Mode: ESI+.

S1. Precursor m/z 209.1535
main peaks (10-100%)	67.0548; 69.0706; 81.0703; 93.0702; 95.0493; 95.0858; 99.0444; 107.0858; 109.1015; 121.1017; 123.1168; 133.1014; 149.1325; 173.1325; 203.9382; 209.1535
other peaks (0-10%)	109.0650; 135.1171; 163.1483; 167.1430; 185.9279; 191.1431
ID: Peaks explained: 123.1168 C9H15+, 109.1015 C8H13+. The ion is C13H21O2+. Estimated probability 1.00. Elutes at 9.5 min.

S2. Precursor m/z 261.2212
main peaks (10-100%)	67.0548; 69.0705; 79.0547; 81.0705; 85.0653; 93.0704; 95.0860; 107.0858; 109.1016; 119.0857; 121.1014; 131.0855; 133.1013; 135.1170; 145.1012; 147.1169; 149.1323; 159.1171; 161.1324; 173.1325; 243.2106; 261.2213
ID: A weak lead: FA 18:3, C18H30O2, [M+H-H2O]+. Estimated probability 0.54. Elutes at 9.6 min.

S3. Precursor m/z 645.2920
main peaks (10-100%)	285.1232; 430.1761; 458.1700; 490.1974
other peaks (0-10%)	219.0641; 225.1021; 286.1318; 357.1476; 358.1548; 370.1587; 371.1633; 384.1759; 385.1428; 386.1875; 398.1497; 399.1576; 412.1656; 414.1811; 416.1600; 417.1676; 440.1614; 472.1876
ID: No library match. Tentative formulas, best first: C35H41N4O8+ 0.14. Elutes at 9.7 min.

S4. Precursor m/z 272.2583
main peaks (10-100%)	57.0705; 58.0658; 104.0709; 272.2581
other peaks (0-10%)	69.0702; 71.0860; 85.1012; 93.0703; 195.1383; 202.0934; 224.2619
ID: Likely 2-(Dodecyldimethylammonio)acetate, CCCCCCCCCCCC[N+](C)(C)CC(=O)[O-] or a close isomer (C16H33NO2, [M+H]+). Estimated probability 0.82. Elutes at 9.8 min.
Chance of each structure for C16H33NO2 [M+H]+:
  2-(Dodecyldimethylammonio)acetate, CCCCCCCCCCCC[N+](C)(C)CC(=O)[O-] 0.82
  something else 0.18

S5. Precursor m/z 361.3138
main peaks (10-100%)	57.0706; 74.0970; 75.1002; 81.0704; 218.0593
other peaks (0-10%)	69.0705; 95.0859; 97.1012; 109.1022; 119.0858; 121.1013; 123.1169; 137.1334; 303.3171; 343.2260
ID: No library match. Formula: undetermined. Fragments with one fitting formula: 123.1169 C9H15+, 95.0859 C7H11+, 81.0704 C6H9+, 74.0970 C4H12N+. Elutes at 9.9 min.

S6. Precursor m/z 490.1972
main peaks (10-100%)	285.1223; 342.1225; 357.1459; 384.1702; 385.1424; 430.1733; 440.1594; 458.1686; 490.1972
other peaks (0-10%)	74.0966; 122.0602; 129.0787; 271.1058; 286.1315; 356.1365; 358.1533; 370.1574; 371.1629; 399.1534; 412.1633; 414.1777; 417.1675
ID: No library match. Formula: undetermined. Fragments with one fitting formula: 122.0602 C7H8NO+, 74.0966 C4H12N+. Elutes at 10.0 min.

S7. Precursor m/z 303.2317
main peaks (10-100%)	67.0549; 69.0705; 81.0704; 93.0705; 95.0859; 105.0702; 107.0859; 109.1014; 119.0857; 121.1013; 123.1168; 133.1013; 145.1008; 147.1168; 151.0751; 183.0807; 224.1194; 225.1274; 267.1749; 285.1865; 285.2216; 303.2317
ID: The ion is C20H31O2+. Estimated probability 1.00. Elutes at 10.0 min.
Chance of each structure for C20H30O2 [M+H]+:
  peretinoin, CC(C)=CCCC(C)=CCCC(C)=CC=CC(C)=CC(=O)O 0.19
  something else 0.81

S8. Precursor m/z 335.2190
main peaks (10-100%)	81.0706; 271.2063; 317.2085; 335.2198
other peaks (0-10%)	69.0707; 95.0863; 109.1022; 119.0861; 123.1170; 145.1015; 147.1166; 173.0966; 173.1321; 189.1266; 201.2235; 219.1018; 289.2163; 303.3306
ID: The ion is C18H32NaO4+. Another ion of the same compound would help confirm this. Elutes at 10.0 min.

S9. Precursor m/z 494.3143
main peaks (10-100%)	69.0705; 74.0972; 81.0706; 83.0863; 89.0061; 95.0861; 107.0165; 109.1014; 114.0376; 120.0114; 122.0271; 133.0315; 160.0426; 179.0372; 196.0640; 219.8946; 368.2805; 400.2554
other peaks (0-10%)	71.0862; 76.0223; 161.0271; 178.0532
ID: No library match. Tentative formulas, best first: C24H48NO7S+ 0.26. Fragments with one fitting formula: 109.1014 C8H13+, 95.0861 C7H11+, 69.0705 C5H9+. Elutes at 10.1 min.

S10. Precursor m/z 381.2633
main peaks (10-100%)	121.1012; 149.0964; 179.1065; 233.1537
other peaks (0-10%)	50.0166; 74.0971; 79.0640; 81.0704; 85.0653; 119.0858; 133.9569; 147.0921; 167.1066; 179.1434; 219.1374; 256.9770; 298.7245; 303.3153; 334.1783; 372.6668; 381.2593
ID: Main product ions: 233.1537 C15H21O2+, 179.1065 C11H15O2+, 149.0964 C10H13O+, 121.1012 C9H13+, 119.0858 C9H11+, 85.0653 C5H9O+. Ion formula probably C22H37O5+. Estimated probability 0.70. Elutes at 10.1 min.

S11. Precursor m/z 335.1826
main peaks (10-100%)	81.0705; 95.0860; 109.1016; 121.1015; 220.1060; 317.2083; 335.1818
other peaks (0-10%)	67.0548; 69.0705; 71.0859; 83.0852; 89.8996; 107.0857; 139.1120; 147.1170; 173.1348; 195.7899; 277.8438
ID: Ion formula probably C17H28NaO5+. The call may need more than this one scan. Estimated probability 0.69. Elutes at 10.1 min.

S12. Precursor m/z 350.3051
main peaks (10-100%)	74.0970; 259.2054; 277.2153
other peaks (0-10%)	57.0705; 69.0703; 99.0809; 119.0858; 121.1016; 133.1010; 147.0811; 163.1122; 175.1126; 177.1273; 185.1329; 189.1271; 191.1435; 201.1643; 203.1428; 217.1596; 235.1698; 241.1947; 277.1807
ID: Assigned ions: 177.1273 C12H17O+, 74.0970 C4H12N+. Likely formula C22H39NO2 ([M+H]+, ion C22H40NO2+). Estimated probability 0.84. Elutes at 10.3 min.

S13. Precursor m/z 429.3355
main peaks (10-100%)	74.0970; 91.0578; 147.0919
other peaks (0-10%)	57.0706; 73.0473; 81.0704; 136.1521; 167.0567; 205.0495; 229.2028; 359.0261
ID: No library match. Formula: undetermined. Fragments with one fitting formula: 167.0567 C6H7N4O2+, 147.0919 C9H11N2+, 74.0970 C4H12N+. Elutes at 10.4 min.

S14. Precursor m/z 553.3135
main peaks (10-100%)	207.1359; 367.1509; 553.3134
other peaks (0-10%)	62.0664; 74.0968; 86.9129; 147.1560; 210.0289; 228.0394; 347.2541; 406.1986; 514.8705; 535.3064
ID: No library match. Tentative formulas, best first: C32H40F3N4O+ 0.78. The first would be C32H39F3N4O as [M+H]+. Assuming C32H40F3N4O+: fragment formulas: 535.3064 C32H38F3N4+, 228.0394 C9H5F3N3O+, 207.1359 C11H18F3+. Elutes at 10.4 min.

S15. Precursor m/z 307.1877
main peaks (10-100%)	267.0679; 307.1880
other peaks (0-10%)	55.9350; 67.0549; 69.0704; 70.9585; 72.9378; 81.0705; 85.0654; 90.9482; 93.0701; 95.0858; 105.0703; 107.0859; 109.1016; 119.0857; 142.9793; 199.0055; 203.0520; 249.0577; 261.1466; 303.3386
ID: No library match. Formula: undetermined. Mass differences fit C2H6O to 261.1466. Fragments with one fitting formula: 109.1016 C8H13+, 95.0858 C7H11+, 93.0701 C7H9+, 81.0705 C6H9+, 69.0704 C5H9+. Elutes at 10.4 min.

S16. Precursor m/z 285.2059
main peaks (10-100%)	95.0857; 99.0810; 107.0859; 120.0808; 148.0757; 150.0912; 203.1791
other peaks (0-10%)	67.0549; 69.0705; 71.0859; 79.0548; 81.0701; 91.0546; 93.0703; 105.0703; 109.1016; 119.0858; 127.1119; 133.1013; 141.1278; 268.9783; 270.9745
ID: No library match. Formula: undetermined. Fragments with one fitting formula: 120.0808 C8H10N+, 107.0859 C8H11+, 99.0810 C6H11O+, 95.0857 C7H11+, 71.0859 C5H11+. Elutes at 10.5 min.

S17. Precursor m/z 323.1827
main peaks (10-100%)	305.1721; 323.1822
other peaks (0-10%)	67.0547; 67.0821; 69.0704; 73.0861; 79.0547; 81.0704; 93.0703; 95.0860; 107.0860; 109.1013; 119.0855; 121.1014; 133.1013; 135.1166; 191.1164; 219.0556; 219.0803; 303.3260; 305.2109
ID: Ion formula probably C16H28NaO5+. Another ion of the same compound would help confirm this. Estimated probability 0.73. Elutes at 10.5 min.

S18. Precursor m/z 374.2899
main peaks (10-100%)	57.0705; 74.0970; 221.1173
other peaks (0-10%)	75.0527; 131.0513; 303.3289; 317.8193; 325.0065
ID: Ion formula probably C20H40NO5+. Estimated probability 0.86. Elutes at 10.6 min.

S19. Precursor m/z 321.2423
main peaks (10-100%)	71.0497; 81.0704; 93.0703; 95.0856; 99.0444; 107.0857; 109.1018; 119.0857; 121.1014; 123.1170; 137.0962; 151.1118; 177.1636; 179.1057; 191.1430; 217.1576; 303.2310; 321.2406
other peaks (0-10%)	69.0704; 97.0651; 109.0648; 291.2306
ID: Peaks explained: 151.1118 C10H15O+, 137.0962 C9H13O+. Likely formula C20H32O3 ([M+H]+, ion C20H33O3+). Estimated probability 0.78. Elutes at 10.6 min.

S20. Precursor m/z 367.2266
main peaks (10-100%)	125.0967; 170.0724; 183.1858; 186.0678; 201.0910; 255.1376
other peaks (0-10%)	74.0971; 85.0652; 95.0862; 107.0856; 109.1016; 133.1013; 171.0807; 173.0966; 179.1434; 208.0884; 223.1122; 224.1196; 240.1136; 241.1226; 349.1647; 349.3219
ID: Ion formula probably C24H31O3+. Estimated probability 0.83. Elutes at 10.6 min.

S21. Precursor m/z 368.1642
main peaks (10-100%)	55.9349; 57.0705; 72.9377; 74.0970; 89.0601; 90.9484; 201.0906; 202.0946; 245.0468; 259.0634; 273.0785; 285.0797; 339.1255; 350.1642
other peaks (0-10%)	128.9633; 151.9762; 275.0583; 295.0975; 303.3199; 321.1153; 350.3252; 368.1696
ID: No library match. Formula: undetermined. Fragments with one fitting formula: 89.0601 C4H9O2+, 74.0970 C4H12N+, 57.0705 C4H9+. Elutes at 10.6 min.

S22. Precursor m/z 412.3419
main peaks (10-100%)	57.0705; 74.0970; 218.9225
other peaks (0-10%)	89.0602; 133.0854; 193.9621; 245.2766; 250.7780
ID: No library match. Tentative formulas, best first: C24H46NO4+ 0.80. The first would be C24H45NO4 as [M+H]+. Fragments with one fitting formula: 89.0602 C4H9O2+, 74.0970 C4H12N+, 57.0705 C4H9+. Elutes at 10.7 min.

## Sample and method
Organism or sample type: Mastigocladus laminosus SAG 4.840
Acquired on: Q Exactive HF
Extract: solid phase extraction
Setting: shaking flask culture
Material: culture supernatant
Project: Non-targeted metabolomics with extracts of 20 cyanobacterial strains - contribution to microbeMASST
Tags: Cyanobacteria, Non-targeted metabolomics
